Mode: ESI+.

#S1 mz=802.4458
84.081 (7, C5H10N+), 129.102 (5, C6H13N2O+), 147.077 (7, C5H11N2O3+), 215.139 (8, C10H19N2O3+), 217.119 (10), 233.130 (6, C13H17N2O2+), 244.129 (36, C10H18N3O4+), 245.130 (5), 314.170 (8), 504.247 (5), 576.300 (42), 576.803 (29), 577.303 (9), 802.445 (100, C38H60N9O10+ precursor)
Assignment: Ion C38H60N9O10+, likely [M+H]+ of C38H59N9O10; structure open. A better scan would help confirm this. Confidence 0.80. RT = 2.2 min.
Candidates for C38H59N9O10 [M+H]+, with the chance of each: CC(NC(=O)C(N)CCCCN)C(=O)NC(C(=O)N1CCCC1C(=O)NC(Cc1ccc(O)cc1)C(=O)N1CCCC1C(=O)NC(CCC(N)=O)C(=O)O)C(C)C (0.40) | something else (0.60)

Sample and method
Sample origin: Escherichia coli
Acquired on: maXis 4G
Preparation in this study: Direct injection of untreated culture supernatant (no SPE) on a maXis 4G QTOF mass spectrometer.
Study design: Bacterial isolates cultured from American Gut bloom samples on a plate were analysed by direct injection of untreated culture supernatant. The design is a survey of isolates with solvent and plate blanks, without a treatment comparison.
Sample metadata: method: direct injection, maXis 4G; material: culture supernatant; extract: untreated, no SPE; setting: American Gut bloom isolates
Project: AMG Bloom Attack untreated supernatant
